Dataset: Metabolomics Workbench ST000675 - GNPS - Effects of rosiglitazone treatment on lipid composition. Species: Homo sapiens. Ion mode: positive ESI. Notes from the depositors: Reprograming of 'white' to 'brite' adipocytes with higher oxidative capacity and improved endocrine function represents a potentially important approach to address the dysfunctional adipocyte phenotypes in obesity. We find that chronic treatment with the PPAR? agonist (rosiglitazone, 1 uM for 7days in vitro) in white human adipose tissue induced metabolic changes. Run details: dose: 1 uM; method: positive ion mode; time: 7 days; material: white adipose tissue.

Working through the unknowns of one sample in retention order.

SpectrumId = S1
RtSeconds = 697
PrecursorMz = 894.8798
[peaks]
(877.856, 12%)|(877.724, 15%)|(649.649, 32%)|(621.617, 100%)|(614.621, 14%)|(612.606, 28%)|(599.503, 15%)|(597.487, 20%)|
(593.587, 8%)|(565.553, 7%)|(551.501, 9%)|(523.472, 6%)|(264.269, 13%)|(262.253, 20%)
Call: Mass differences fit NH3 to 877.856. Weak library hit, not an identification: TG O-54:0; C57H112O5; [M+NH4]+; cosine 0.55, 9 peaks.

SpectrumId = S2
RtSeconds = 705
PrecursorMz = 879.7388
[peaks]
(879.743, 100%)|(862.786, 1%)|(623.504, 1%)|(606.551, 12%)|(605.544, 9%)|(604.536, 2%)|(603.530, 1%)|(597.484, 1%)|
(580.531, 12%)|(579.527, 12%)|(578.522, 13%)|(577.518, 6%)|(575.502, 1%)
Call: Tentative composition C57H99O6+. This ion alone may not settle the call.

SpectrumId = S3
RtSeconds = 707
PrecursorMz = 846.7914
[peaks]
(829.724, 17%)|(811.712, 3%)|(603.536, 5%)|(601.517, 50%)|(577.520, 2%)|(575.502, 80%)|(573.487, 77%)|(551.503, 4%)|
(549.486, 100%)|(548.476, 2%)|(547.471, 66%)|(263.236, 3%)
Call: Tentative composition C54H104NO5+.
Assigned peaks: 547.471 C35H63O4+; 549.486 C35H65O4+; 575.502 C37H67O4+; 603.536 C39H71O4+

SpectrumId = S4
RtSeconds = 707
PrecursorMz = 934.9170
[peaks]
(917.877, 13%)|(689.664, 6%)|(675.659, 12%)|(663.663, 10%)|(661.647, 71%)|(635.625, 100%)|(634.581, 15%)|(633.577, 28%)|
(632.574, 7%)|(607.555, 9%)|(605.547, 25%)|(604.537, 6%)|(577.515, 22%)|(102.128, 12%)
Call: Tentative composition C60H120NO5+. Confidence 0.74.
Assigned peaks: 661.647 C44H85O3+; 663.663 C44H87O3+

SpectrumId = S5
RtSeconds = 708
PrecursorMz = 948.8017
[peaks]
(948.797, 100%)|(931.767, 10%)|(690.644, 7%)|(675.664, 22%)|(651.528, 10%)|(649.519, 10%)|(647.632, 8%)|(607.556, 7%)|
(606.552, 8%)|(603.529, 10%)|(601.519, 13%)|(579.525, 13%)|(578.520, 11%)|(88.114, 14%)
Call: Tentative composition C61H106NO6+. Class: Glycerolipids. Confidence 0.89.
Assigned peaks: 601.519 C39H69O4+; 647.632 C43H83O3+; 649.519 C43H69O4+; 675.664 C45H87O3+; 690.644 C44H84NO4+; 948.797 C61H106NO6+ (precursor)

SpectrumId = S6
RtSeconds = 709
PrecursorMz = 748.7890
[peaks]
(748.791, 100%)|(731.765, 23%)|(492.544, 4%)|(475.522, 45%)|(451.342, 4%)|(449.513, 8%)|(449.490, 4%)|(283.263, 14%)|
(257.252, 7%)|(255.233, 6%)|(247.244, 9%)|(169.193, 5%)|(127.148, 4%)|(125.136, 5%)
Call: Tentative composition C50H102NO2+. Confidence 0.80.
Assigned peaks: 127.148 C9H19+; 247.244 C18H31+; 255.233 C16H31O2+; 283.263 C18H35O2+; 475.522 C34H67+; 731.765 C50H99O2+ (NH3 lost); 748.791 C50H102NO2+ (precursor)
Ranked candidates for C50H98O2 [M+NH4]+: 2-tetradecyloctadecyl (Z)-octadec-9-enoate, CCCCCCCCC=CCCCCCCCC(=O)OCC(CCCCCCCCCCCCCC)CCCCCCCCCCCCCCCC (0.20); dotriacontan-15-yl (Z)-octadec-9-enoate, CCCCCCCCC=CCCCCCCCC(=O)OC(CCCCCCCCCCCCCC)CCCCCCCCCCCCCCCCC (0.15); not listed (0.65)

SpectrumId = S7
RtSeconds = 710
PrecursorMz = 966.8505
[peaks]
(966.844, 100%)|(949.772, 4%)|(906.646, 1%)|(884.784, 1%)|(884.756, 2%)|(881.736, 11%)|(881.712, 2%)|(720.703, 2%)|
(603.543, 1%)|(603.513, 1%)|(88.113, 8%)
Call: Tentative composition C62H112NO6+. This scan alone may not settle the call.

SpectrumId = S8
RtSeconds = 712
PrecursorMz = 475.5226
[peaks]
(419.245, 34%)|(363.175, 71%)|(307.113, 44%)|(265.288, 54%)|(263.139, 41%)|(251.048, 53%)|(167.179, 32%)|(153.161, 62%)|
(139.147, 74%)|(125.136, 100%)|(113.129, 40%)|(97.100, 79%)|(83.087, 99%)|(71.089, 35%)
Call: Fragments with one fitting formula: 167.179 C12H23+, 139.147 C10H19+, 97.100 C7H13+.

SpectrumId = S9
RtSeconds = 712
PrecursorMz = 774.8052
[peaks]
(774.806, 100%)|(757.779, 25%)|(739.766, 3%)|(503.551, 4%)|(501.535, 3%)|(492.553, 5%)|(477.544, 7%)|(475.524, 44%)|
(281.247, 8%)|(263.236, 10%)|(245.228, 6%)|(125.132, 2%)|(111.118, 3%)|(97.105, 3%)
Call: Mass differences fit NH3 to 757.779. Fragments with one fitting formula: 125.132 C9H17+, 111.118 C8H15+.

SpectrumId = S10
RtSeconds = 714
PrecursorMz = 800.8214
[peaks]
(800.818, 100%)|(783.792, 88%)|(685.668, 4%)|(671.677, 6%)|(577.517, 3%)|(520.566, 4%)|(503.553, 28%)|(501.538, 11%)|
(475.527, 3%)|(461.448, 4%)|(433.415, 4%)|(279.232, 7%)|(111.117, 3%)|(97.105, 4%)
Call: Tentative composition C54H106NO2+. Confidence 0.59.
Assigned peaks: 279.232 C18H31O2+; 501.538 C36H69+; 503.553 C36H71+; 671.677 C46H87O2+; 783.792 C54H103O2+ (NH3 lost); 800.818 C54H106NO2+ (precursor)

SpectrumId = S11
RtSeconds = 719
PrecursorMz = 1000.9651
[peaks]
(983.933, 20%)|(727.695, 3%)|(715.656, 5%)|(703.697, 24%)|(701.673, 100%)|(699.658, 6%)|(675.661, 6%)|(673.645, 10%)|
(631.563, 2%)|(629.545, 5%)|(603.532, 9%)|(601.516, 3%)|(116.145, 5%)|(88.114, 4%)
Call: Tentative composition C65H126NO5+. This ion alone may not settle the call. Confidence 0.83.
Assigned peaks: 603.532 C39H71O4+; 673.645 C45H85O3+; 675.661 C45H87O3+; 703.697 C47H91O3+; 715.656 C47H87O4+; 983.933 C65H123O5+ (NH3 lost)

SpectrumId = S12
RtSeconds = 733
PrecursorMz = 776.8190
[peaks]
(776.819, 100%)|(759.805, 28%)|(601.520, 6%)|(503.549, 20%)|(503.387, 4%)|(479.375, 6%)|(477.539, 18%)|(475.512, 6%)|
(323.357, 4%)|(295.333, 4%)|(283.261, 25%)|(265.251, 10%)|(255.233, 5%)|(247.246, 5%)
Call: Tentative composition C52H106NO2+. This scan alone may not settle the call.

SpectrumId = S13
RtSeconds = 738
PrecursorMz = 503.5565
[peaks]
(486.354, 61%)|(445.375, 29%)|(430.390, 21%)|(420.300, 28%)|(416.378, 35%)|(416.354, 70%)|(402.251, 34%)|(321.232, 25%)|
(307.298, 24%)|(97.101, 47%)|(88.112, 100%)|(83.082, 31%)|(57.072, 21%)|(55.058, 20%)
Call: Fragments with one fitting formula: 97.101 C7H13+, 88.112 C5H14N+.

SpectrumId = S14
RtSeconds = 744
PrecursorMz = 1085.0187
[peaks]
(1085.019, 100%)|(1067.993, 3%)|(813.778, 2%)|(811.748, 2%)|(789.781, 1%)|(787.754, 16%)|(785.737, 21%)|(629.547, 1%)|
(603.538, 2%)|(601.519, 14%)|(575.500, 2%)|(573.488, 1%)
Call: Tentative composition C70H134NO6+.
Assigned peaks: 601.519 C39H69O4+; 603.538 C39H71O4+; 785.737 C52H97O4+; 787.754 C52H99O4+; 1067.993 C70H131O6+ (NH3 lost); 1085.019 C70H134NO6+ (precursor)

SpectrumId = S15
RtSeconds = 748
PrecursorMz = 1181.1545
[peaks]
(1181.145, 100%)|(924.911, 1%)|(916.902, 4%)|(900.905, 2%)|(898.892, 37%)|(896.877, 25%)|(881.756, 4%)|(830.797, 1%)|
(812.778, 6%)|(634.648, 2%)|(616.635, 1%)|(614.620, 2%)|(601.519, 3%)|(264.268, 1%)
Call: Tentative composition C78H150NO5+. Confidence 0.61.
Assigned peaks: 896.877 C60H114NO3+; 898.892 C60H116NO3+; 900.905 C60H118NO3+; 916.902 C60H118NO4+; 1181.145 C78H150NO5+ (precursor)

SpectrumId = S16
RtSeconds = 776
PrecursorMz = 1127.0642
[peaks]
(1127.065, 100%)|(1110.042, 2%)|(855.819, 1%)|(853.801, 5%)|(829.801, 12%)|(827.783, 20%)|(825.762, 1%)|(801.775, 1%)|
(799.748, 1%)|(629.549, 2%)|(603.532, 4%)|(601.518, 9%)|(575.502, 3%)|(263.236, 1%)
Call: Tentative composition C73H140NO6+.
Assigned peaks: 629.549 C41H73O4+; 801.775 C53H101O4+; 827.783 C55H103O4+; 829.801 C55H105O4+; 853.801 C57H105O4+; 855.819 C57H107O4+; 1110.042 C73H137O6+ (NH3 lost); 1127.065 C73H140NO6+ (precursor)

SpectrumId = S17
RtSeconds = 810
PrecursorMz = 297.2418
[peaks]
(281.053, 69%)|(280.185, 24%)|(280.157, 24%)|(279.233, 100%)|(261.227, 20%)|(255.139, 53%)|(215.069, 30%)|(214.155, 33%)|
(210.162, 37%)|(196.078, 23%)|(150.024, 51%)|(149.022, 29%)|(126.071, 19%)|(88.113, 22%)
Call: Mass differences fit H2O to 279.233. Fragments with one fitting formula: 88.113 C5H14N+.

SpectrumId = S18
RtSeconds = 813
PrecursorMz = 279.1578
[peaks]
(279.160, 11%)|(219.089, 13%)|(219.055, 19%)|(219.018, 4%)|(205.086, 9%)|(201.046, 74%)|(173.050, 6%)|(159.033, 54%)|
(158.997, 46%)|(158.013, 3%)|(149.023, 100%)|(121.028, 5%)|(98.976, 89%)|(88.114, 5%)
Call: Likely calcium adduct ion: CaC10H27N2O4+. Confidence 0.73.

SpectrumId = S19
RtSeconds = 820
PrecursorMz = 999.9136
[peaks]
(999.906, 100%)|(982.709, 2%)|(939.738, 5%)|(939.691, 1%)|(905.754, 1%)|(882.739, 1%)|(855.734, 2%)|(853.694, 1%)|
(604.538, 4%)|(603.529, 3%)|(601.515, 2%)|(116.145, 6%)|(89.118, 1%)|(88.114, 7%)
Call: Fragments with one fitting formula: 116.145 C7H18N+.

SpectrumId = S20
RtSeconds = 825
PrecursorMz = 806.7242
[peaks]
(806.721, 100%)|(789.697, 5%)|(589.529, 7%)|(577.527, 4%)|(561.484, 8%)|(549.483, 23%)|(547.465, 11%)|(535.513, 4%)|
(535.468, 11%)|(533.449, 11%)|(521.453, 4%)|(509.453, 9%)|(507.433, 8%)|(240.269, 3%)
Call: Composition C50H96NO6+; not identified further.

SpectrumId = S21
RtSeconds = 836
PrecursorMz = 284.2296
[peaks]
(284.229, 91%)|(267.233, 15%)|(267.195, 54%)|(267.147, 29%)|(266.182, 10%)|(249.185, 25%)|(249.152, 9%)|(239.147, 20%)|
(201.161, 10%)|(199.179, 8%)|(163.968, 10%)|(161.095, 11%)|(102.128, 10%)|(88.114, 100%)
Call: Fragments with one fitting formula: 102.128 C6H16N+.

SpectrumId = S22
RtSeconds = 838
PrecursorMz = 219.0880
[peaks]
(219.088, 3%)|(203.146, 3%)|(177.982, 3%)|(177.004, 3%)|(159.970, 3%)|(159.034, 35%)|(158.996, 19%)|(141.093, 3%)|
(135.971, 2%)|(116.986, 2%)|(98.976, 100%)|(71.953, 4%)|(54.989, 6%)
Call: Reads as metal adduct ion. Confidence 0.71.

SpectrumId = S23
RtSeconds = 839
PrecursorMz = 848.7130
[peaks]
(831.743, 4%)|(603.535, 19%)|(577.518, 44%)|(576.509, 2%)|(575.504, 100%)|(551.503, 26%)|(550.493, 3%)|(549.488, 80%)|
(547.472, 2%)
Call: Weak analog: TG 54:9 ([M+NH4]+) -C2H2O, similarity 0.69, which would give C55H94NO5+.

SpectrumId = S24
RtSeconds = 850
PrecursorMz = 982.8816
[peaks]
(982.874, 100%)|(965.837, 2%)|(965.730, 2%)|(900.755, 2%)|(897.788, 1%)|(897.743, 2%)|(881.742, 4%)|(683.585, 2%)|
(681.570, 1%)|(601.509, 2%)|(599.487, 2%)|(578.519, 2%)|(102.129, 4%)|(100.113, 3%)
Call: Tentative composition C63H116NO6+. Class: Glycerolipids. Confidence 0.85.
Assigned peaks: 578.519 C36H68NO4+; 897.788 C58H105O6+ (C5H11N lost); 982.874 C63H116NO6+ (precursor)

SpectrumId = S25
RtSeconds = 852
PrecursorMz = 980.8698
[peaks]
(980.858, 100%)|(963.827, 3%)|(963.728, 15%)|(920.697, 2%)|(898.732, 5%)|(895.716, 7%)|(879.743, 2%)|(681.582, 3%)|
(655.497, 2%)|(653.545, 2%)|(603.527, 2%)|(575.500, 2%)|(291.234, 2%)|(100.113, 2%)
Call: Fragments with one fitting formula: 100.113 C6H14N+.

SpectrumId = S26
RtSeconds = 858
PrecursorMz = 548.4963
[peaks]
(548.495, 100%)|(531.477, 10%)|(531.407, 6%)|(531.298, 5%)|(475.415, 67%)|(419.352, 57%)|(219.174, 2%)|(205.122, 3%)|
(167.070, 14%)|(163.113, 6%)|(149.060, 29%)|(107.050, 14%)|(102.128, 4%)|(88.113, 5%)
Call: Fragments with one fitting formula: 102.128 C6H16N+, 88.113 C5H14N+.

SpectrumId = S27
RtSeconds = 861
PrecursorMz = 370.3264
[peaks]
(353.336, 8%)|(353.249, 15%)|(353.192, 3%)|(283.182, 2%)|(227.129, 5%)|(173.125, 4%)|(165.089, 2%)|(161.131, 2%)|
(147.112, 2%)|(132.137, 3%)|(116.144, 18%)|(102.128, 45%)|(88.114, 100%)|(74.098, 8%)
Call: Fragments with one fitting formula: 116.144 C7H18N+, 102.128 C6H16N+, 88.114 C5H14N+, 74.098 C4H12N+.

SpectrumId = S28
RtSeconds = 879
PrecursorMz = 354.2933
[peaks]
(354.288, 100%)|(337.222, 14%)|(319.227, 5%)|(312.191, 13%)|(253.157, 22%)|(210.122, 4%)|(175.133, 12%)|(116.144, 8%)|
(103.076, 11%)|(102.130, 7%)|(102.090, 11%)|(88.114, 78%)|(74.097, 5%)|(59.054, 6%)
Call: Fragments with one fitting formula: 116.144 C7H18N+, 88.114 C5H14N+, 74.097 C4H12N+.

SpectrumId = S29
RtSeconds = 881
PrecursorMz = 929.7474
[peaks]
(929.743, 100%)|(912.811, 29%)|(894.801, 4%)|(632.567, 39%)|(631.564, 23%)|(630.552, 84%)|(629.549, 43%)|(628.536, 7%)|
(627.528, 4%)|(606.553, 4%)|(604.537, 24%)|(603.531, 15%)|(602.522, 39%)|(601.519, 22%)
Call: Tentative composition C59H102NaO6+. Confidence 0.59.
Assigned peaks: 627.528 C39H72NaO4+
